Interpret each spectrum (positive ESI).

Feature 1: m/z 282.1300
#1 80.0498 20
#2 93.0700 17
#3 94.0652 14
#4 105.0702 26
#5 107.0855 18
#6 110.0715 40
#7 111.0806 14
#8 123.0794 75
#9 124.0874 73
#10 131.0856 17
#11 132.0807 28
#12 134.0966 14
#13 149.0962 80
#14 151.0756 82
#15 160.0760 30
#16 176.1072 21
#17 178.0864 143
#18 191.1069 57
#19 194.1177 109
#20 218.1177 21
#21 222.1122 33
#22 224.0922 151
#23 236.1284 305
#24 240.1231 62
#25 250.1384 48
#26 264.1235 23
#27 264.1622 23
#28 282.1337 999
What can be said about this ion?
Low-mass fragments fit 132.0807 C9H10N+, 131.0856 C10H11+, 107.0855 C8H11+, 105.0702 C8H9+, 93.0700 C7H9+, 80.0498 C5H6N+. No confident formula. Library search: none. Retention time: 0.7 min.

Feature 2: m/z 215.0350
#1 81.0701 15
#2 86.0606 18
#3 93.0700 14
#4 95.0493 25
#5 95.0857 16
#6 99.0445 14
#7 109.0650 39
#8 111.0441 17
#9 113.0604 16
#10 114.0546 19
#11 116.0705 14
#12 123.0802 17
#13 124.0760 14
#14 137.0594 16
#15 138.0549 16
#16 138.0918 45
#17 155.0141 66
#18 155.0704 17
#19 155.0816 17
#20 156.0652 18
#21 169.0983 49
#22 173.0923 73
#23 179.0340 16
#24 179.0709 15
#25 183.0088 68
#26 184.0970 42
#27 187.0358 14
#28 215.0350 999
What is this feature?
The ion is C7H12NaO4S+. This scan alone may not settle the call. Retention time: 1.0 min.

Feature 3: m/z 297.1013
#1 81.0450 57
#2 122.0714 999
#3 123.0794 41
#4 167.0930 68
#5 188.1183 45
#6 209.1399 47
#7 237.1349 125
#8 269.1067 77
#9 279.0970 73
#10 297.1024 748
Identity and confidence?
Tentative composition C12H17N4O3S+. This scan alone may not settle the call. Estimated probability 0.75. Retention time: 1.0 min.
Assigned peaks: 297.1024 precursor; 269.1067 C11H17N4O2S+ (loss of CO); 237.1349 C11H17N4O2+ (loss of COS); 209.1399 C10H17N4O+ (loss of C2O2S); 188.1183 C11H14N3+ (loss of CH3NO3S); 167.0930 C7H11N4O+ (loss of C5H6O2S); 122.0714 C6H8N3+ (loss of C6H9NO3S); 81.0450 C4H5N2+

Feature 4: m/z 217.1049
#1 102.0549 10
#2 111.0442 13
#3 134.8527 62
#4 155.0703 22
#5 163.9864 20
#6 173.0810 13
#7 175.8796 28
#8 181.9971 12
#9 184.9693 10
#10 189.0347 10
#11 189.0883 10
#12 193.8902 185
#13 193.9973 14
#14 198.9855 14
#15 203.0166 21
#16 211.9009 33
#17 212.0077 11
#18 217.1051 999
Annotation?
No confident formula. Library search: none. Retention time: 0.7 min.

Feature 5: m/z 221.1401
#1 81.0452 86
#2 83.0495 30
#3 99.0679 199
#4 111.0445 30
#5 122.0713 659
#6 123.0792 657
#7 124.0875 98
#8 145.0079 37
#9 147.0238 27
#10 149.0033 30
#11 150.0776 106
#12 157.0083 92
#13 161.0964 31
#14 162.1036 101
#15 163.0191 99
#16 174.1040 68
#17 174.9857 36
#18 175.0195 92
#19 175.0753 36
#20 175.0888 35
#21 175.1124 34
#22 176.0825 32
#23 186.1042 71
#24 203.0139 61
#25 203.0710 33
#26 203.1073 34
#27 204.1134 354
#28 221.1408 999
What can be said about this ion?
Likely formula C11H16N4O ([M+H]+, ion C11H17N4O+). This scan alone may not settle the call. Estimated probability 0.83. Retention time: 0.9 min.
Assigned peaks: 221.1408 precursor; 204.1134 C11H14N3O+ (loss of NH3); 176.0825 C9H10N3O+ (loss of C2H7N); 162.1036 C9H12N3+ (loss of C2H5NO); 124.0875 C6H10N3+ (loss of C5H7NO); 123.0792 C6H9N3+•; 122.0713 C6H8N3+ (loss of C5H9NO); 83.0495 C5H7O+ (loss of C6H10N4); 81.0452 C4H5N2+ (loss of C7H12N2O)

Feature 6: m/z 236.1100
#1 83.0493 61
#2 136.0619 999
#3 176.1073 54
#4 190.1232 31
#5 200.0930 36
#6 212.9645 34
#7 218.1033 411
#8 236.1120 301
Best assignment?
Low-mass fragments fit 83.0493 C5H7O+. No confident formula. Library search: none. Retention time: 1.0 min.

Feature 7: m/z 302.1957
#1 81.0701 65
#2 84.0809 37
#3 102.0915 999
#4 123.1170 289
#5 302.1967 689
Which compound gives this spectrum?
Tentatively CC1(C)CC(OC(=O)CCC(=O)O)CC(C)(C)N1CCO or a related isomer (C15H27NO5, [M+H]+). Estimated probability 0.52. Retention time: 0.7 min.
Candidates for C15H27NO5 [M+H]+, with the chance of each: CC1(C)CC(OC(=O)CCC(=O)O)CC(C)(C)N1CCO 0.38; CC1(C)CC(O)CC(C)(C)N1CCOC(=O)CCC(=O)O 0.05; CCON1C(C)(C)CC(OC(=O)CCC(=O)O)CC1(C)C 0.04; CC(O)N1C(C)(C)CC(OC(=O)CCC(=O)O)CC1(C)C 0.03; something else 0.50
Assigned peaks: 302.1967 precursor; 123.1170 C9H15+ (loss of C6H13NO5); 102.0915 C5H12NO+; 81.0701 C6H9+

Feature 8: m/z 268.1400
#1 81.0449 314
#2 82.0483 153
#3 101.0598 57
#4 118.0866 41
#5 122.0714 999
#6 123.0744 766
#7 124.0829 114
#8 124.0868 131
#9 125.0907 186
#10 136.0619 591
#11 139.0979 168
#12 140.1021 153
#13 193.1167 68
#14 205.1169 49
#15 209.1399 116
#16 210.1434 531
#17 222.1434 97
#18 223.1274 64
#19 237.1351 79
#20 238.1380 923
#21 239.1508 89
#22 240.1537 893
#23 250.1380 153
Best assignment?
Precursor loses C5H7NO3 to 139.0979. Low-mass fragments fit 139.0979 C6H11N4+, 136.0619 C5H6N5+, 124.0868 C6H10N3+, 122.0714 C6H8N3+, 101.0598 C5H9O2+, 81.0449 C4H5N2+. No confident formula. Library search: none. Retention time: 0.9 min.

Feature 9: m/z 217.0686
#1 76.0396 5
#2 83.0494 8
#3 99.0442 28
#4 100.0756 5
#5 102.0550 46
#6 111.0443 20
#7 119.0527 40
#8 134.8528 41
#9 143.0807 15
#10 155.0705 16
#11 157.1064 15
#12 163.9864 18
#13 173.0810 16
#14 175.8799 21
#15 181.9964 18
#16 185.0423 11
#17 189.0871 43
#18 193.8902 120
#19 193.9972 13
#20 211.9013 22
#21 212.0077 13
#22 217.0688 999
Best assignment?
The ion is C7H14NaO6+. This scan alone may not settle the call. Retention time: 0.6 min.

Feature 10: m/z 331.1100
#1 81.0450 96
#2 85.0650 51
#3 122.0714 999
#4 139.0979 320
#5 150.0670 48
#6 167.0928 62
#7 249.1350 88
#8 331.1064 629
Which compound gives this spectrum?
Low-mass fragments fit 122.0714 C6H8N3+, 85.0650 C5H9O+, 81.0450 C4H5N2+. No confident formula. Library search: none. Retention time: 0.9 min.

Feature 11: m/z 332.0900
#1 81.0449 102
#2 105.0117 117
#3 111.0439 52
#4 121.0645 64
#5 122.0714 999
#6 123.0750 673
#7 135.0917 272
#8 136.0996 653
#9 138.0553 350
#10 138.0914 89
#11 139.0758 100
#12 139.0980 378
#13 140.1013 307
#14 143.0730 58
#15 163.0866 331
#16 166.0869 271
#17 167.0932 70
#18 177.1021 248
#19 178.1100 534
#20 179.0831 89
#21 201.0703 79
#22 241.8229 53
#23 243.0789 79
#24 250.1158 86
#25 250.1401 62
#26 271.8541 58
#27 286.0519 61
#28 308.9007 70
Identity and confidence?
Low-mass fragments fit 166.0869 C9H12NO2+, 139.0980 C6H11N4+, 139.0758 C8H11O2+, 138.0914 C8H12NO+, 138.0553 C7H8NO2+, 135.0917 C8H11N2+, 122.0714 C6H8N3+, 111.0439 C6H7O2+, 81.0449 C4H5N2+. No confident formula. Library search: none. Retention time: 0.9 min.

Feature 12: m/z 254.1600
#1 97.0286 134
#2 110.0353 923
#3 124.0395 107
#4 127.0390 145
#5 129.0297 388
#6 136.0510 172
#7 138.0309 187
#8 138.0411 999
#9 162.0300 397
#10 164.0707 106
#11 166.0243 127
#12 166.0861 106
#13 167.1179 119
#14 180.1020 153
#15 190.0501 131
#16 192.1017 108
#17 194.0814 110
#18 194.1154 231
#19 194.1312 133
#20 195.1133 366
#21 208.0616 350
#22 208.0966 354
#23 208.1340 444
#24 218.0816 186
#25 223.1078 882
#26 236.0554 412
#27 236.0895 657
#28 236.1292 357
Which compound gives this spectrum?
Low-mass fragments fit 167.1179 C9H15N2O+. No confident formula. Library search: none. Retention time: 0.9 min.

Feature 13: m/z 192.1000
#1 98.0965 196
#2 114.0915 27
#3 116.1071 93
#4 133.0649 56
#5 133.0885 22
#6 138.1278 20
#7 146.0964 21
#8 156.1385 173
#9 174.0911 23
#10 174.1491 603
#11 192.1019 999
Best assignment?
Tentative composition C11H14NO2+. Retention time: 0.6 min.

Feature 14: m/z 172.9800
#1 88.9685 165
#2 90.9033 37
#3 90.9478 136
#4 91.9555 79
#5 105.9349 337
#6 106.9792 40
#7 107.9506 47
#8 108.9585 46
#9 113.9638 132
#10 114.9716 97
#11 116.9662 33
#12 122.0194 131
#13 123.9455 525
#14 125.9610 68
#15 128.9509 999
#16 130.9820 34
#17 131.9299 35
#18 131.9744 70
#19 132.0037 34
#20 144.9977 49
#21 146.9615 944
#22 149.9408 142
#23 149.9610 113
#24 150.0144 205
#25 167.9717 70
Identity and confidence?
Reads as inorganic or metal-containing ion. Estimated probability 0.80. Retention time: 0.8 min.

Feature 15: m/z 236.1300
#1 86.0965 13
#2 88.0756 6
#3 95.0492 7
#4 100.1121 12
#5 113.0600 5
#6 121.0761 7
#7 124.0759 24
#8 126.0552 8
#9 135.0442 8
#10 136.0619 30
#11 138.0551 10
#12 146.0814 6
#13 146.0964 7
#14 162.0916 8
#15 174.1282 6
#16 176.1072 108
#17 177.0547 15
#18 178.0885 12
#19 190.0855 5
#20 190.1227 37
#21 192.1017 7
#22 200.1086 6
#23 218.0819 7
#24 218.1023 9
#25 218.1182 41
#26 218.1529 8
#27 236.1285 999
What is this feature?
Likely formula C13H17NO3 ([M+H]+, ion C13H18NO3+). Estimated probability 0.84. Retention time: 0.6 min.
Assigned peaks: 236.1285 precursor; 218.1182 C13H16NO2+ (loss of H2O); 192.1017 C11H14NO2+ (loss of C2H4O); 190.1227 C12H16NO+ (loss of CH2O2); 190.0855 C11H12NO2+ (loss of C2H6O); 177.0547 C10H9O3+ (loss of C3H9N); 176.1072 C11H14NO+ (loss of C2H4O2); 174.1282 C12H16N+ (loss of CH2O3); 162.0916 C10H12NO+ (loss of C3H6O2); 146.0964 C10H12N+ (loss of C3H6O3); 146.0814 C6H12NO3+ (loss of C7H6); 138.0551 C7H8NO2+ (loss of C6H10O); 135.0442 C8H7O2+ (loss of C5H11NO); 126.0552 C6H8NO2+ (loss of C7H10O); 124.0759 C7H10NO+ (loss of C6H8O2); 113.0600 C6H9O2+ (loss of C7H9NO); 100.1121 C6H14N+ (loss of C7H4O3); 95.0492 C6H7O+ (loss of C7H11NO2); 88.0756 C4H10NO+ (loss of C9H8O2); 86.0965 C5H12N+ (loss of C8H6O3)

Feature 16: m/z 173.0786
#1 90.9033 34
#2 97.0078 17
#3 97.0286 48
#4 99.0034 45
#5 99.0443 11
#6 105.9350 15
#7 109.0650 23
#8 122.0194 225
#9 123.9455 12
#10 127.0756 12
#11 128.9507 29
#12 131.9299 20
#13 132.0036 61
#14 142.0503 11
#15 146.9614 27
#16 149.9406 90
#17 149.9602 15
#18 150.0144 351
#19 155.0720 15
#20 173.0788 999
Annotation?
Tentative composition C6H14NaO4+. This scan alone may not settle the call. Retention time: 1.0 min.

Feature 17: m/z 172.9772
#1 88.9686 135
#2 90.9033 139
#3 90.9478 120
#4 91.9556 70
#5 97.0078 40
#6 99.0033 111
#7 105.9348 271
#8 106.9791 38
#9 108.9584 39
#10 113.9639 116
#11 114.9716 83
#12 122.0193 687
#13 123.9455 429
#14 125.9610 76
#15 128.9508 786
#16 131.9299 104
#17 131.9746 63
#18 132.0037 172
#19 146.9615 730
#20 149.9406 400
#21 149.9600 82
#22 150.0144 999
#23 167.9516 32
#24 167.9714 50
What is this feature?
Reads as inorganic or metal-containing ion. Estimated probability 0.80. Retention time: 0.7 min.

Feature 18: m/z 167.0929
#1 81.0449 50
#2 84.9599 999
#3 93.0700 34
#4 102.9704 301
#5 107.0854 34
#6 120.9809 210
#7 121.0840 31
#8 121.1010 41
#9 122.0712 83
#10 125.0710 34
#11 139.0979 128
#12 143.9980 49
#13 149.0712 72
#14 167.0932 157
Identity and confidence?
Tentative composition C7H11N4O+. This scan alone may not settle the call. Much of the strong signal is not assigned to this ion. Retention time: 0.9 min.

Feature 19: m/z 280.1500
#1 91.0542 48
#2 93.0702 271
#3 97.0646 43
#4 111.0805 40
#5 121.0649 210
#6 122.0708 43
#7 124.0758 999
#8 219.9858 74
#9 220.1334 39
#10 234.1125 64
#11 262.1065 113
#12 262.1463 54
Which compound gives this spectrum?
Formula candidates: C10H22N3O6+ 0.68. Top candidate: [M+H]+ of C10H21N3O6. Assuming C10H22N3O6+: fragments: 124.0758 C7H10NO+, 121.0649 C8H9O+, 97.0646 C6H9O+, 93.0702 C7H9+, 91.0542 C7H7+. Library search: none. Retention time: 0.7 min.

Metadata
Organism: Pseudo-nitzschia galaxiae
MS platform: Q-Exactive
Material: culture dissolved organic matter
Extract: filtered (DOM)
Title: Pseudonitzschia Metabolomes
Tags: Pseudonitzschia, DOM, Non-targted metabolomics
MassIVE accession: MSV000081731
